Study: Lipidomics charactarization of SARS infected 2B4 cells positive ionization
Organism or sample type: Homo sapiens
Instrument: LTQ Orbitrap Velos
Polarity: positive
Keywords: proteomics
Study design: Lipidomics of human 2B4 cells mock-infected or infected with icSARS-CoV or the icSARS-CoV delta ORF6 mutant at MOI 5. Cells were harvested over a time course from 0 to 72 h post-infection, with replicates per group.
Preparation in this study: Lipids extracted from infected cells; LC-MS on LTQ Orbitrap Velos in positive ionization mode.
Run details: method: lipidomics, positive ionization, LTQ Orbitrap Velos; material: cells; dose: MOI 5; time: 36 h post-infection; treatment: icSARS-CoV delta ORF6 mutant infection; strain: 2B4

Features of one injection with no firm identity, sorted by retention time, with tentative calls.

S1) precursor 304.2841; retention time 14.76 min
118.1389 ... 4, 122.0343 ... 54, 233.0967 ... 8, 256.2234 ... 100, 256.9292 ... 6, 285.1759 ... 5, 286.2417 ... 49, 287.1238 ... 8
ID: Tentative composition C17H38NO3+. This scan alone may not settle the call. Much of the strong signal is not assigned to this ion.

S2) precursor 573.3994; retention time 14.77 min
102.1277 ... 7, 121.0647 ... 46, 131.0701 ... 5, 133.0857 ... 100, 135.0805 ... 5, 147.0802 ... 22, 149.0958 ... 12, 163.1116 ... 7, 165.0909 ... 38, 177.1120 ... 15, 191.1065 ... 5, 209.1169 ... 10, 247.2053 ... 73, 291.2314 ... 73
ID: [M+H]+ of C31H56O9; best candidate, uncertain: CCCCCCCCCc1ccc(OCCOCCOCCOCCOCCOCCOCCOCCO)cc1. (p = 0.54).
Possible structures for C31H56O9 [M+H]+ (probability): CCCCCCCCCc1ccc(OCCOCCOCCOCCOCCOCCOCCOCCO)cc1 0.54 | CCCCCCC(C)(C)c1ccc(OCCOCCOCCOCCOCCOCCOCCOCCO)cc1 0.03 | CCC(C)CCC(CC)c1ccc(OCCOCCOCCOCCOCCOCCOCCOCCO)cc1 0.03 | something else 0.40
Assigned peaks: 291.2314 = C19H31O2+ | 247.2053 = C17H27O+ | 209.1169 = C12H17O3+ | 191.1065 = C12H15O2+ | 165.0909 = C10H13O2+ | 163.1116 = C11H15O+ | 149.0958 = C10H13O+ | 147.0802 = C10H11O+ | 135.0805 = C9H11O+ | 131.0701 = C6H11O3+ | 121.0647 = C8H9O+

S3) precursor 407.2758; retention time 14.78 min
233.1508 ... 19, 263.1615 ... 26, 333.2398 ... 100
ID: Candidate ion formulas, none certain: C22H40NaO5+ (100% of fragment height).

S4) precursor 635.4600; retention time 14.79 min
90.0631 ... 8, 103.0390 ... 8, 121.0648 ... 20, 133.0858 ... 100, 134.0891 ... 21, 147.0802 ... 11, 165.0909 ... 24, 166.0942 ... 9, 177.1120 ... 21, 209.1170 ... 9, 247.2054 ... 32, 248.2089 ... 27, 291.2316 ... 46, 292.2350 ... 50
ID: Candidate ion formulas, none certain: C36H63N2O7+ (88% of fragment height). By mass alone: 133.0858 C6H13O3+, 121.0648 C8H9O+, 103.0390 C4H7O3+.

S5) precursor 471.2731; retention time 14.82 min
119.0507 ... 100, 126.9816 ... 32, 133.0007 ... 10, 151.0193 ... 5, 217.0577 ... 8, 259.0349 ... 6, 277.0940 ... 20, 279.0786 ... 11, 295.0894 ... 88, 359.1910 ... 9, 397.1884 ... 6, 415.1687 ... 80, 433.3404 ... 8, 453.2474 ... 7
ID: Tentative composition C28H39O6+. This scan alone may not settle the call. Much of the strong signal is not assigned to this ion.

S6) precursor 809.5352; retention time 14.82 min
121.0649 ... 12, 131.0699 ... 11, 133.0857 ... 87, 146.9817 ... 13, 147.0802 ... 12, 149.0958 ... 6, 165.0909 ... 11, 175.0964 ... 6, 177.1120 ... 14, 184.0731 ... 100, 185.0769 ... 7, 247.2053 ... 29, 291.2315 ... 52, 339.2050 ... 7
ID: By mass alone: 133.0857 C6H13O3+, 121.0649 C8H9O+.

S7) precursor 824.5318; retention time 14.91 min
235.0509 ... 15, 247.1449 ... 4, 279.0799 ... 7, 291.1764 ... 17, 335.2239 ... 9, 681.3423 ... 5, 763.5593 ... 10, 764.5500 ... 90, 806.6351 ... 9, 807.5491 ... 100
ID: Composition C41H78NO15+; not identified further. This scan alone may not settle the call. Much of the strong signal is not assigned to this ion.

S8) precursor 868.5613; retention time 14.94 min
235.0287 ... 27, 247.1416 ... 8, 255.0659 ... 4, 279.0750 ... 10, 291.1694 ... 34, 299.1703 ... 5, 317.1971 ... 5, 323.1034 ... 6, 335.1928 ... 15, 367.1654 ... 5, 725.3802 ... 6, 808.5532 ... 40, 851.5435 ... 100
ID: Composition C43H82NO16+; not identified further. This scan alone may not settle the call.

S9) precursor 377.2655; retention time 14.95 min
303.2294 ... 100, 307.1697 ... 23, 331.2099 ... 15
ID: Tentative composition C21H38NaO4+. This scan alone may not settle the call. (p = 0.75).
Assigned peaks: 303.2294 = C18H32NaO2+ (C3H6O2 lost)

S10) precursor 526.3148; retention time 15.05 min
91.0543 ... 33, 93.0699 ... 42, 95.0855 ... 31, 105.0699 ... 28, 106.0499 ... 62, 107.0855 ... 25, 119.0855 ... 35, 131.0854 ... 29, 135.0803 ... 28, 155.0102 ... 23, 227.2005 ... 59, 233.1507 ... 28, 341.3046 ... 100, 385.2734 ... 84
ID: Likely the lipid LPS 18:0 (C24H48NO9P, [M+H]+). (p = 0.81).
Assigned peaks: 341.3046 = C21H41O3+ (C3H8NO6P lost) | 227.2005 = C14H27O2+ | 155.0102 = C3H8O5P+ | 135.0803 = C9H11O+ | 131.0854 = C10H11+ | 119.0855 = C9H11+ | 107.0855 = C8H11+ | 106.0499 = C3H8NO3+ | 105.0699 = C8H9+ | 95.0855 = C7H11+ | 93.0699 = C7H9+ | 91.0543 = C7H7+

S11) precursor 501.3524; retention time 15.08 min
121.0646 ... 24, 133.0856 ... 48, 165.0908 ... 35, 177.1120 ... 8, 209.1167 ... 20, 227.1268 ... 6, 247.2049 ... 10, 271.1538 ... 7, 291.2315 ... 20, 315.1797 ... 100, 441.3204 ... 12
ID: Candidate ion formulas, none certain: C26H49N2O7+ (93% of fragment height). By mass alone: 121.0646 C8H9O+.

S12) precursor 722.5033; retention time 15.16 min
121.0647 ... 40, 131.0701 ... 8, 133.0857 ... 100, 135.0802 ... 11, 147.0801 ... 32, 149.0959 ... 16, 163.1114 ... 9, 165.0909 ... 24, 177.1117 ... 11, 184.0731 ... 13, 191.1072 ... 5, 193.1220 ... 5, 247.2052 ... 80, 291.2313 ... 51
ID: Tentatively CCCCCCCCCc1ccc(OCCOCCOCCOCCOCCOCCOCCOCCOCCOCCOCCO)cc1 or a related isomer (C37H68O12, [M+NH4]+). (p = 0.53).
Possible structures for C37H68O12 [M+NH4]+ (probability): CCCCCCCCCc1ccc(OCCOCCOCCOCCOCCOCCOCCOCCOCCOCCOCCO)cc1 0.39 | CCCCCCC(C)(C)c1ccc(OCCOCCOCCOCCOCCOCCOCCOCCOCCOCCOCCO)cc1 0.05 | CCC(C)CCC(CC)c1ccc(OCCOCCOCCOCCOCCOCCOCCOCCOCCOCCOCCO)cc1 0.05 | CCCCCC(C)(CC)c1ccc(OCCOCCOCCOCCOCCOCCOCCOCCOCCOCCOCCO)cc1 0.04 | something else 0.47
Assigned peaks: 291.2313 = C19H31O2+ | 247.2052 = C17H27O+ | 193.1220 = C12H17O2+ | 191.1072 = C12H15O2+ | 184.0731 = C9H12O4+• | 177.1117 = C8H17O4+ | 165.0909 = C10H13O2+ | 163.1114 = C11H15O+ | 149.0959 = C10H13O+ | 147.0801 = C10H11O+ | 135.0802 = C9H11O+ | 133.0857 = C6H13O3+ | 131.0701 = C6H11O3+ | 121.0647 = C8H9O+

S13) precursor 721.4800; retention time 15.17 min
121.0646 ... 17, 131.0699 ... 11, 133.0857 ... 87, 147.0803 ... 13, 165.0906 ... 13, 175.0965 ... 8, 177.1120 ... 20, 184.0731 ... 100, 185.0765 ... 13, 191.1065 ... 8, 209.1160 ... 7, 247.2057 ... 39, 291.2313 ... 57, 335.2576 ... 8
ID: By mass alone: 133.0857 C6H13O3+, 121.0646 C8H9O+.

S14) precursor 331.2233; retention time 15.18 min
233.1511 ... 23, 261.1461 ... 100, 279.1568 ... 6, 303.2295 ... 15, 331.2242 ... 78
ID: Candidate ion formulas, none certain: C19H32NaO3+ (90% of fragment height). Precursor loses CO to 303.2295.

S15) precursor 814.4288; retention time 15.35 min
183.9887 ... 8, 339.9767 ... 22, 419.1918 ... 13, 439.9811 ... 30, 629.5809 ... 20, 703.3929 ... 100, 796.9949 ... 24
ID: Composition C51H60NO8+; not identified further. This scan alone may not settle the call.

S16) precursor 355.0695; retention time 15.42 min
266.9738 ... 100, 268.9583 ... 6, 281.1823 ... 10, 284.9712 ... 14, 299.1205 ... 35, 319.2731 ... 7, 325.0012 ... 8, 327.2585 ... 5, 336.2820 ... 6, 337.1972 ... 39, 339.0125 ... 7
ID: Reads as siloxane background ion. This scan alone may not settle the call. (p = 0.93)

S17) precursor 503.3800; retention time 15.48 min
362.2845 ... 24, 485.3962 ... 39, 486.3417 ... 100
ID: Tentative composition C30H51N2O4+. This scan alone may not settle the call.

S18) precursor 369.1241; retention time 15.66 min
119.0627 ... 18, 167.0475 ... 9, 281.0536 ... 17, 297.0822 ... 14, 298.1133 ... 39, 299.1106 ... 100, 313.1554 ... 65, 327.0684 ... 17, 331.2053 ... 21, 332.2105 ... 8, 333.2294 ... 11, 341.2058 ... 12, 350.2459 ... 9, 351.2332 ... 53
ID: Tentative composition C21H22O4P+. This scan alone may not settle the call.

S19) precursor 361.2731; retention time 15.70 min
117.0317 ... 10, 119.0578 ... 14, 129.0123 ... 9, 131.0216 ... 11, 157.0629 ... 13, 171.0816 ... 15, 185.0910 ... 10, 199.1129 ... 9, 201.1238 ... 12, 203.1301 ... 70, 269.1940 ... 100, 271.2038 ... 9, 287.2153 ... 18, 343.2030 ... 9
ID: Tentative composition C23H37O3+. Much of the strong signal is not assigned to this ion.

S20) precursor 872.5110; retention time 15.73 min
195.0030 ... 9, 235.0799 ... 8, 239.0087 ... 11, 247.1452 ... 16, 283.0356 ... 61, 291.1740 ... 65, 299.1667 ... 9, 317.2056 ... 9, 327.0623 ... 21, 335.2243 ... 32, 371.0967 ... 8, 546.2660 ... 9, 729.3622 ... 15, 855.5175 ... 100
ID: Tentative composition C48H74NO13+. This scan alone may not settle the call.

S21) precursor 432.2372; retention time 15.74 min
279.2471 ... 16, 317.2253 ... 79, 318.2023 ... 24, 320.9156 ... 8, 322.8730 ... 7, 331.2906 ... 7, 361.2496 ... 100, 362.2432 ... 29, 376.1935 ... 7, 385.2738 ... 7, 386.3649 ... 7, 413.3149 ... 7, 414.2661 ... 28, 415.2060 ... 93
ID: Tentative composition C24H34NO6+. This scan alone may not settle the call. Much of the strong signal is not assigned to this ion.

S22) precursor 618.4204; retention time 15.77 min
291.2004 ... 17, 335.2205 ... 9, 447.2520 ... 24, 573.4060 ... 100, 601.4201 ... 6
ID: Tentative composition C32H60NO10+. This scan alone may not settle the call. Much of the strong signal is not assigned to this ion.

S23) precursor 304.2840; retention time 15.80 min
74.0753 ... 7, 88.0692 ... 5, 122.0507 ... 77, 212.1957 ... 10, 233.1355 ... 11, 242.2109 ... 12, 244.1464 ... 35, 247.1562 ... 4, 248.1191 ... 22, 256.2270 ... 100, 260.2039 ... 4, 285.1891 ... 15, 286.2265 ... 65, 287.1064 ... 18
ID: Tentative composition C17H38NO3+. Much of the strong signal is not assigned to this ion.

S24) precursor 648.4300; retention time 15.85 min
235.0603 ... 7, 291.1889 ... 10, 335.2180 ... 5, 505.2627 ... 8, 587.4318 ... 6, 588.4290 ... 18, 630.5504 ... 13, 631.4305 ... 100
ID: Composition C33H62NO11+; not identified further. This scan alone may not settle the call. (p = 0.98).
Assigned peaks: 631.4305 = C33H61NO10+• | 505.2627 = C24H41O11+ (C9H21N lost) | 235.0603 = C12H11O5+

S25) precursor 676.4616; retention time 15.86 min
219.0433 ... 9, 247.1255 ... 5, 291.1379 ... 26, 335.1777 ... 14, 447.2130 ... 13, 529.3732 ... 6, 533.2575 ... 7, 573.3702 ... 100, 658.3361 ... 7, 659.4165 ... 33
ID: Composition C35H66NO11+; not identified further. This scan alone may not settle the call.

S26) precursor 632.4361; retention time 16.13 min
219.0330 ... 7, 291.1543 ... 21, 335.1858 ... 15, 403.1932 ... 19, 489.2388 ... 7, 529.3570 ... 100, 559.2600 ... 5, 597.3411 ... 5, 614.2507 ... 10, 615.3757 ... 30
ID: Tentative composition C33H62NO10+. This scan alone may not settle the call.

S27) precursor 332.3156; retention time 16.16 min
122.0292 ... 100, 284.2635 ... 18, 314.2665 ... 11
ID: Composition C19H42NO3+; not identified further. This scan alone may not settle the call. Much of the strong signal is not assigned to this ion.

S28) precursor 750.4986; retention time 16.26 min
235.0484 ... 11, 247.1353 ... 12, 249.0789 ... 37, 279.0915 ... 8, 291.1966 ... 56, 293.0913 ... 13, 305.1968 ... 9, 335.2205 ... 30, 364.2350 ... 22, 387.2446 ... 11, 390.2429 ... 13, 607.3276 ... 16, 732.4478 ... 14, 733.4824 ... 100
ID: Composition C38H72NO13+; not identified further. This scan alone may not settle the call.

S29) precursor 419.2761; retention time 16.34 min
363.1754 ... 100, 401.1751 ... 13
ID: Composition C23H40NaO5+; not identified further. Another ion of the same compound would help confirm this. Much of the strong signal is not assigned to this ion.
